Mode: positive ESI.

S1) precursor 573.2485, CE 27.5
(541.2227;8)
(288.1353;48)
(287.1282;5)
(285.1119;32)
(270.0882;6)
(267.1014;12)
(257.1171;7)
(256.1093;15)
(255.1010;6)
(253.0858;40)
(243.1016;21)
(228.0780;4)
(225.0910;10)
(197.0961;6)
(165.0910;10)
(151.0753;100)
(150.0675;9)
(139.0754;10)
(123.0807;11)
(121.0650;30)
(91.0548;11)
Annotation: Best ion formula, uncertain: C34H37O8+. Estimated probability 0.79.
Peak formulas, by exact mass: m/z 91.0548 C7H7+ | m/z 121.0650 C8H9O+ | m/z 123.0807 C8H11O+ | m/z 139.0754 C8H11O2+ | m/z 151.0753 C9H11O2+ | m/z 165.0910 C10H13O2+ | m/z 197.0961 C14H13O+ | m/z 225.0910 C15H13O2+ | m/z 243.1016 C15H15O3+ | m/z 253.0858 C16H13O3+ | m/z 255.1010 C16H15O3+ | m/z 256.1093 C16H16O3+• | m/z 257.1171 C16H17O3+ | m/z 267.1014 C17H15O3+ | m/z 285.1119 C17H17O4+ | m/z 287.1282 C17H19O4+ | m/z 288.1353 C17H20O4+• | m/z 541.2227 C33H33O7+ loss of CH4O

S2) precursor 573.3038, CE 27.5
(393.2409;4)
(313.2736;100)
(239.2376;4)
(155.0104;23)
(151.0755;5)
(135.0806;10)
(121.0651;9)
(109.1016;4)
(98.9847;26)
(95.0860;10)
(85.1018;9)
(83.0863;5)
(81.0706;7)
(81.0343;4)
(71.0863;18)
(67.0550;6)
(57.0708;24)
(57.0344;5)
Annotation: Probably LPI 16:0, C25H49O12P, as [M+H]+. Estimated probability 0.78.
Peak formulas, by exact mass: m/z 57.0344 C3H5O+ | m/z 57.0708 C4H9+ | m/z 67.0550 C5H7+ | m/z 71.0863 C5H11+ | m/z 81.0343 C5H5O+ | m/z 81.0706 C6H9+ | m/z 83.0863 C6H11+ | m/z 85.1018 C6H13+ | m/z 95.0860 C7H11+ | m/z 98.9847 H4O4P+ | m/z 109.1016 C8H13+ | m/z 121.0651 C8H9O+ | m/z 135.0806 C9H11O+ | m/z 151.0755 C9H11O2+ | m/z 155.0104 C3H8O5P+ | m/z 239.2376 C16H31O+ | m/z 313.2736 C19H37O3+ | m/z 393.2409 C19H38O6P+ loss of C6H12O6

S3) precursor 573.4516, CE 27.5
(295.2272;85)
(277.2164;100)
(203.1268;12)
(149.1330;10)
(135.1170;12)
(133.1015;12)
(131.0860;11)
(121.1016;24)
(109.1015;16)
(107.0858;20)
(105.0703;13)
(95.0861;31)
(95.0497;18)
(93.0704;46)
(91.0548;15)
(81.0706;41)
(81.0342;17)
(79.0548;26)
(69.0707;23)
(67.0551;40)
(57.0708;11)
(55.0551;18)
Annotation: Best ion formula, uncertain: C36H61O5+. Estimated probability 0.78.
Peak formulas, by exact mass: m/z 55.0551 C4H7+ | m/z 57.0708 C4H9+ | m/z 67.0551 C5H7+ | m/z 69.0707 C5H9+ | m/z 79.0548 C6H7+ | m/z 81.0342 C5H5O+ | m/z 81.0706 C6H9+ | m/z 91.0548 C7H7+ | m/z 93.0704 C7H9+ | m/z 95.0497 C6H7O+ | m/z 95.0861 C7H11+ | m/z 105.0703 C8H9+ | m/z 107.0858 C8H11+ | m/z 109.1015 C8H13+ | m/z 121.1016 C9H13+ | m/z 131.0860 C10H11+ | m/z 133.1015 C10H13+ | m/z 135.1170 C10H15+ | m/z 149.1330 C11H17+ | m/z 277.2164 C18H29O2+ | m/z 295.2272 C18H31O3+

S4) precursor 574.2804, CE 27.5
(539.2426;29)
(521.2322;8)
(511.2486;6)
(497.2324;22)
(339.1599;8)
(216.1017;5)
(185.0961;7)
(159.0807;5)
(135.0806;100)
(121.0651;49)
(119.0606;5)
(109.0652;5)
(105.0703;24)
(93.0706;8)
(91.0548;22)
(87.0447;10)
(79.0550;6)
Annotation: Losses from the precursor: H2O + NH3 to 539.2426. Fragments with one fitting formula: 135.0806 C9H11O+, 121.0651 C8H9O+, 105.0703 C8H9+, 91.0548 C7H7+, 87.0447 C4H7O2+. No formula scored well. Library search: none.

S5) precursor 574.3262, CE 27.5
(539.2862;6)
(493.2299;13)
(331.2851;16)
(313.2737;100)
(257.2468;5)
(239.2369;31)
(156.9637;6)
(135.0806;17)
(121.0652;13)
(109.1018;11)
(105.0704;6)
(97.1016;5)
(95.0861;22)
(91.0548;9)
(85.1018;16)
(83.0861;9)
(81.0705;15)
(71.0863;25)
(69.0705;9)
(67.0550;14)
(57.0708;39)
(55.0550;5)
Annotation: Tentatively the lipid SQMG 16:0 (C25H48O11S, [M+NH4]+). Estimated probability 0.66.
Peak formulas, by exact mass: m/z 55.0550 C4H7+ | m/z 57.0708 C4H9+ | m/z 67.0550 C5H7+ | m/z 69.0705 C5H9+ | m/z 71.0863 C5H11+ | m/z 81.0705 C6H9+ | m/z 83.0861 C6H11+ | m/z 85.1018 C6H13+ | m/z 91.0548 C7H7+ | m/z 95.0861 C7H11+ | m/z 97.1016 C7H13+ | m/z 105.0704 C8H9+ | m/z 109.1018 C8H13+ | m/z 121.0652 C8H9O+ | m/z 135.0806 C9H11O+ | m/z 239.2369 C16H31O+ | m/z 257.2468 C16H33O2+ | m/z 313.2737 C19H37O3+ | m/z 331.2851 C19H39O4+

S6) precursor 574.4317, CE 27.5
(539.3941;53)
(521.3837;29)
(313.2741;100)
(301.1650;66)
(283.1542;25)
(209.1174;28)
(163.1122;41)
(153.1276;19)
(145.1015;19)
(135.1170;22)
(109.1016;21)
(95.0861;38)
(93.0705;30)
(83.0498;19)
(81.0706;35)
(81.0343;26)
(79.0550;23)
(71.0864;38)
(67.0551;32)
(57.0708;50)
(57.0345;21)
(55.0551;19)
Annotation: Best ion formula, uncertain: C31H60NO8+.
Peak formulas, by exact mass: m/z 55.0551 C4H7+ | m/z 57.0708 C4H9+ | m/z 67.0551 C5H7+ | m/z 71.0864 C5H11+ | m/z 79.0550 C6H7+ | m/z 81.0343 C5H5O+ | m/z 81.0706 C6H9+ | m/z 83.0498 C5H7O+ | m/z 93.0705 C7H9+ | m/z 95.0861 C7H11+ | m/z 109.1016 C8H13+ | m/z 135.1170 C10H15+ | m/z 145.1015 C11H13+ | m/z 153.1276 C10H17O+ | m/z 163.1122 C11H15O+ | m/z 209.1174 C12H17O3+ | m/z 283.1542 C15H23O5+ | m/z 301.1650 C15H25O6+ | m/z 313.2741 C19H37O3+ | m/z 521.3837 C31H53O6+ loss of 2 H2O + NH3 | m/z 539.3941 C31H55O7+ loss of H2O + NH3

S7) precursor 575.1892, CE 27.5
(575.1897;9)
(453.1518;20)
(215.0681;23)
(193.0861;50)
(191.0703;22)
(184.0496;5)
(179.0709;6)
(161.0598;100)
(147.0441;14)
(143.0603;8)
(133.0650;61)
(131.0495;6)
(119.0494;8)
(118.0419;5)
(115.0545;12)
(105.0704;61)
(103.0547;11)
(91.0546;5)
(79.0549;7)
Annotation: Fragments with one fitting formula: 143.0603 C9H7N2+, 115.0545 C9H7+, 105.0704 C8H9+, 103.0547 C8H7+, 91.0546 C7H7+. No formula scored well. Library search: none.

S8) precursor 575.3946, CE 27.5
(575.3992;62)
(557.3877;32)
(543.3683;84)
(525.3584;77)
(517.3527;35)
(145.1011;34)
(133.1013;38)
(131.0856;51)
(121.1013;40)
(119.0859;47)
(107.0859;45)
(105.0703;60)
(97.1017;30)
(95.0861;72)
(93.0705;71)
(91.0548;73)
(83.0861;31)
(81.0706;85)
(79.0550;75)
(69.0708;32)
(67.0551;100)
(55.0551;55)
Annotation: Losses from the precursor: CH4O to 543.3683. Fragments with one fitting formula: 145.1011 C11H13+, 133.1013 C10H13+, 131.0856 C10H11+, 121.1013 C9H13+, 119.0859 C9H11+, 107.0859 C8H11+, 105.0703 C8H9+, 97.1017 C7H13+, 95.0861 C7H11+, 93.0705 C7H9+, 91.0548 C7H7+, 83.0861 C6H11+. No formula scored well. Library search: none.

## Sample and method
Source given for the study: Stemona japonica
Acquired on: Q Exactive
Study: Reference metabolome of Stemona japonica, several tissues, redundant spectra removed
